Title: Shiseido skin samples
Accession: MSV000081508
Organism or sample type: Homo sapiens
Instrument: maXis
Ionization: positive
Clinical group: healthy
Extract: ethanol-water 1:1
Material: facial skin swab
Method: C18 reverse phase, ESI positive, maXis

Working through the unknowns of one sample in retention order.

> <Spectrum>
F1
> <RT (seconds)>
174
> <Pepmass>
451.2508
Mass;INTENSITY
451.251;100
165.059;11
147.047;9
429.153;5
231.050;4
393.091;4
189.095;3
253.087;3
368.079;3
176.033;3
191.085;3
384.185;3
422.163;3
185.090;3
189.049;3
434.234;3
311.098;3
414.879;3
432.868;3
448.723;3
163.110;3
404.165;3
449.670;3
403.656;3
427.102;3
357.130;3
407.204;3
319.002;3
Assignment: The ion is C19H40NaO10+. Another ion of the same compound would help confirm this.

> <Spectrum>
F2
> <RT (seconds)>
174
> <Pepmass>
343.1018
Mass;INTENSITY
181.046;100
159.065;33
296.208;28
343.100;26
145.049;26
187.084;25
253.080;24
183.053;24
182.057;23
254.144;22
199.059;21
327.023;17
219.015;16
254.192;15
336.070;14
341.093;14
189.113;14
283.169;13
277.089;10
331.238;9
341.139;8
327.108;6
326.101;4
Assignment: Ion formula probably C15H19O9+. This scan alone may not settle the call. Much of the strong signal is not assigned to this ion.

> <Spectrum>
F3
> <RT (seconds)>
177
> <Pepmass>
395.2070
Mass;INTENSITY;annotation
173.077;100;C6H14NaO4+
305.157;82;
349.183;75;
217.102;69;
261.131;65;
177.091;57;C11H13O2+
133.085;55;C6H13O3+
347.170;46;
109.032;38;
153.057;37;C8H9O3+
131.070;35;C6H11O3+
303.140;31;C12H24NaO7+ (loss of C7H8)
391.192;31;
89.059;31;C4H9O2+
240.152;28;
195.117;28;C15H15+
218.111;27;
197.082;27;C10H13O4+
395.207;26;C19H32NaO7+ (precursor)
151.102;26;
369.154;25;
306.168;25;
393.217;24;
193.087;23;C11H13O3+
327.177;21;
167.069;21;
283.184;18;
174.093;17;
Assignment: Ion formula probably C19H32NaO7+. Another ion of the same compound would help confirm this.

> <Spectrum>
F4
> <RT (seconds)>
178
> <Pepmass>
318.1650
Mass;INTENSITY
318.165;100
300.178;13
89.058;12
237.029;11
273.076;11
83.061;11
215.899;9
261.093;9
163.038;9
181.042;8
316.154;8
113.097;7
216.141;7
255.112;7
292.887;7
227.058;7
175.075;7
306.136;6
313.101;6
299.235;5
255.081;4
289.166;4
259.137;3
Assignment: Ion formula probably C16H25NNaO4+. Another ion of the same compound would help confirm this.

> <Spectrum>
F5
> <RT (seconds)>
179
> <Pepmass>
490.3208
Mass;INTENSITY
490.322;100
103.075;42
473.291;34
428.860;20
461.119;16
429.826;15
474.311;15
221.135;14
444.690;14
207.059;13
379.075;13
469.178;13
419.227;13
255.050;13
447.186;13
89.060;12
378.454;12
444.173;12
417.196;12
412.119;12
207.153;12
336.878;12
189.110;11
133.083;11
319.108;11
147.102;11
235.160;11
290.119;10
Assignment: Ion formula probably C21H48NO11+.

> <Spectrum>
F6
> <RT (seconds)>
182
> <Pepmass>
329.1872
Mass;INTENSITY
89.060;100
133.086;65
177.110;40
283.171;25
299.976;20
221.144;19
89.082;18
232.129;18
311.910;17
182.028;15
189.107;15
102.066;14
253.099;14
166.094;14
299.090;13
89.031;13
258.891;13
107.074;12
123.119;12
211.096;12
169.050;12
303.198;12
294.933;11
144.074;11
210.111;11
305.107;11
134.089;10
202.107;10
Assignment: Ion formula probably C19H25N2O3+. This scan alone may not settle the call. Much of the strong signal is not assigned to this ion.

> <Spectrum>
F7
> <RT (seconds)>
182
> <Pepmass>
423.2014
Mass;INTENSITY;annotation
167.071;100;C9H11O3+
193.086;50;C11H13O3+
387.180;28;C22H27O6+ (loss of 2 H2O)
355.155;24;C21H23O5+ (loss of CH8O3)
161.064;19;
173.079;19;
217.107;19;C10H17O5+
405.186;17;
251.081;15;
349.184;14;
305.160;14;C14H25O7+
168.069;12;
356.161;11;
393.205;11;
181.086;10;C10H13O3+
388.189;10;
182.070;10;
173.103;9;
277.093;9;C11H17O8+
237.112;9;C13H17O4+
406.196;8;
163.076;8;C10H11O2+
261.135;8;C12H21O6+
153.059;8;
323.127;8;C20H19O4+
179.066;7;
341.146;7;
177.088;7;
Assignment: Likely formula C22H30O8 ([M+H]+, ion C22H31O8+).
Candidates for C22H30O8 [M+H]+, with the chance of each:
5,5'-Dimethoxysecoisolariciresinol, COc1cc(CC(CO)C(CO)Cc2cc(OC)c(O)c(OC)c2)cc(OC)c1O: 0.38
something else: 0.62

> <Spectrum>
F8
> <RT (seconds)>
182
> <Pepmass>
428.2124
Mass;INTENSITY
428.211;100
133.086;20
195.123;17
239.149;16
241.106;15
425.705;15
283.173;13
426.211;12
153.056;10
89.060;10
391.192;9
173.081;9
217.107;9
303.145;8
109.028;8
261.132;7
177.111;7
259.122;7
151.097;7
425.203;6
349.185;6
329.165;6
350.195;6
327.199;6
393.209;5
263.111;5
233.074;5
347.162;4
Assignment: Low-mass fragments fit 89.060 C4H9O2+. Formula: undetermined. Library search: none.

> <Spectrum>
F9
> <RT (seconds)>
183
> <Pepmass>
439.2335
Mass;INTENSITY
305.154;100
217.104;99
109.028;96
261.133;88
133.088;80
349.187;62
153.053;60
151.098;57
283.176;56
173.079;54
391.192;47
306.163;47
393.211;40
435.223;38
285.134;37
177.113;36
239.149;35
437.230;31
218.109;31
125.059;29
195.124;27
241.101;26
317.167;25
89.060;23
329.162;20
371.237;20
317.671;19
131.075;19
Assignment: Low-mass fragments fit 89.060 C4H9O2+. Formula: undetermined. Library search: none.

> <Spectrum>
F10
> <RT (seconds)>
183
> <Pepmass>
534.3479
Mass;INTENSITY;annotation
534.348;100;C23H52NO12+ (precursor)
517.322;37;C23H49O12+ (loss of NH3)
103.075;16;C5H11O2+
147.102;11;C7H15O3+
133.087;10;C6H13O3+
518.326;10;
177.112;7;C8H17O4+
191.126;4;C9H19O4+
161.116;3;C8H17O3+
89.061;3;C4H9O2+
265.167;3;C12H25O6+
104.074;2;
235.155;2;C11H23O5+
519.335;2;
517.400;2;
411.265;2;
148.103;2;
239.147;2;C10H23O6+
473.290;1;C21H45O11+ (loss of C2H7NO)
240.148;1;
211.096;1;
466.189;1;
353.210;1;
532.294;1;
353.259;1;
202.105;1;
371.239;1;
207.128;1;
Assignment: [M+NH4]+ of C23H48O12; best candidate, uncertain: COCCOCCOCCOCCOCCOCCOCCOCCOCCOCCOCCO. Likely class: Organooxygen compounds.
Candidates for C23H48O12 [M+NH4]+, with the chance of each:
COCCOCCOCCOCCOCCOCCOCCOCCOCCOCCOCCO: 0.51
something else: 0.49

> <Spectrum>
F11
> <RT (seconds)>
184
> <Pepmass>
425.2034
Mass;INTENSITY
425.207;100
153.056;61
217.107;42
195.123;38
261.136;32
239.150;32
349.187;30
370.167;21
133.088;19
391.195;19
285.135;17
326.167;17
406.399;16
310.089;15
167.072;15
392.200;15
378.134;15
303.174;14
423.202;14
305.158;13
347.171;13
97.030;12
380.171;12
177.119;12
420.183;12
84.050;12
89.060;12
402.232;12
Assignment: Low-mass fragments fit 97.030 C5H5O2+, 89.060 C4H9O2+. Formula: undetermined. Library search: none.

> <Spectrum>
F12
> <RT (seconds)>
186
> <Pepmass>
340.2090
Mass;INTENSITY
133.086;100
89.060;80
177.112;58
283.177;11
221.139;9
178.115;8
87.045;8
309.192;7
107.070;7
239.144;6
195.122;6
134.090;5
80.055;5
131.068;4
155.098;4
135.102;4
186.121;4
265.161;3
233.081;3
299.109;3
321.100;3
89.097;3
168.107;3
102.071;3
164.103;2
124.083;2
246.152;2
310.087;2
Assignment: Low-mass fragments fit 89.060 C4H9O2+, 87.045 C4H7O2+. Formula: undetermined. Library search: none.

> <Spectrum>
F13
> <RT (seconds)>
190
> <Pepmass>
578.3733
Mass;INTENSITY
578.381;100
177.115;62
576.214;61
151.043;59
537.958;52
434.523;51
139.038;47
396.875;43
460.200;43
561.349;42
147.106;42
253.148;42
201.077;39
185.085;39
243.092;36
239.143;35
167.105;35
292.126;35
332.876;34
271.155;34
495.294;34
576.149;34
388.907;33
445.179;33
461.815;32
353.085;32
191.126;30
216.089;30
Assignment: Ion formula probably C25H56NO13+. This scan alone may not settle the call.

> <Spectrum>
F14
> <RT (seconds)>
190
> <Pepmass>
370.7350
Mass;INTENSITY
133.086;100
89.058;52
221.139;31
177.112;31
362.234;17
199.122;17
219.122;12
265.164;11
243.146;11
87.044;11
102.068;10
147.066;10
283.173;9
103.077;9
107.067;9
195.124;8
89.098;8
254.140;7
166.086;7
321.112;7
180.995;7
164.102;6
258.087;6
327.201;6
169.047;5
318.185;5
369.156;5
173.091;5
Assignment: Low-mass fragments fit 89.058 C4H9O2+, 87.044 C4H7O2+. Formula: undetermined. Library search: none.

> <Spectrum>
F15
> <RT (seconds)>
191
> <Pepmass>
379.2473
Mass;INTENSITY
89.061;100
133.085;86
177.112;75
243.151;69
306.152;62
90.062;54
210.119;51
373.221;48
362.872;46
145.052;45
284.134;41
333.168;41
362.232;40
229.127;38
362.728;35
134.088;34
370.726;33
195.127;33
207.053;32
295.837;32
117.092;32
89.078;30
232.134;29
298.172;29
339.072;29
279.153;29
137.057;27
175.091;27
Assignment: Ion formula probably C22H35O5+. Much of the strong signal is not assigned to this ion.

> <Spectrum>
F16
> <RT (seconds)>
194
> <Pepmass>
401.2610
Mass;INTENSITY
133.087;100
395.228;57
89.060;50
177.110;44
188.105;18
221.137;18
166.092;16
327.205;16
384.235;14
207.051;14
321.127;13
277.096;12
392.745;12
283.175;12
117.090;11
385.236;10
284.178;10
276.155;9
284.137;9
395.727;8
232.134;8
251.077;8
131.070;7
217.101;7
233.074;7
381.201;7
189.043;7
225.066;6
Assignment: Precursor loses NH3 to 384.235. Low-mass fragments fit 89.060 C4H9O2+. Formula: undetermined. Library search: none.

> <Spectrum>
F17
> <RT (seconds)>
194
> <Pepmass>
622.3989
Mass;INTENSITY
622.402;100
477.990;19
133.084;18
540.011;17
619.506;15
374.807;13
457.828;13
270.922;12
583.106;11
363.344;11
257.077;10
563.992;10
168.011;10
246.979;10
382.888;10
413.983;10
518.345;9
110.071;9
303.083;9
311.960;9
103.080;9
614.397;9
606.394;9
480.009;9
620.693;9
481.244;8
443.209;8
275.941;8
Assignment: Ion formula probably C27H60NO14+. This scan alone may not settle the call.

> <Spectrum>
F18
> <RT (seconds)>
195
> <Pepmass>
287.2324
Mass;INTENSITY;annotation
184.170;100;C11H22NO+ (piece *CCCNC(=O)CCCCCCC)
185.173;13;
287.233;12;C15H31N2O3+ (precursor)
Assignment: [M+H]+ of C15H30N2O3, probably carboxymethyl-dimethyl-[3-(octanoylamino)propyl]azanium, CCCCCCCC(=O)NCCC[N+](C)(C)CC(=O)[O-].
Candidates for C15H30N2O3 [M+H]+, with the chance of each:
carboxymethyl-dimethyl-[3-(octanoylamino)propyl]azanium, CCCCCCCC(=O)NCCC[N+](C)(C)CC(=O)[O-]: 0.82
something else: 0.18

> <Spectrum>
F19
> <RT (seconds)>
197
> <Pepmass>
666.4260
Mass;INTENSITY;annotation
666.426;100;C29H64NO15+ (precursor)
649.399;14;C29H61O15+ (loss of NH3)
103.076;6;C5H11O2+
147.102;5;C7H15O3+
650.407;5;
89.059;3;C4H9O2+
575.846;2;
425.248;2;
533.081;2;
233.077;2;
549.157;2;
234.172;2;C11H24NO4+
419.972;2;
427.044;2;
480.245;2;
185.081;2;C9H13O4+
165.098;2;
304.328;2;
248.105;2;
303.036;1;
133.089;1;
249.150;1;C15H21O3+
131.066;1;
448.187;1;
521.094;1;
565.112;1;
479.253;1;
308.008;1;
Assignment: Ion formula probably C29H64NO15+. This scan alone may not settle the call.
Candidates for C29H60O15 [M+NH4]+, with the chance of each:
COCCOCCOCCOCCOCCOCCOCCOCCOCCOCCOCCOCCOCCOCCO: 0.31
something else: 0.69
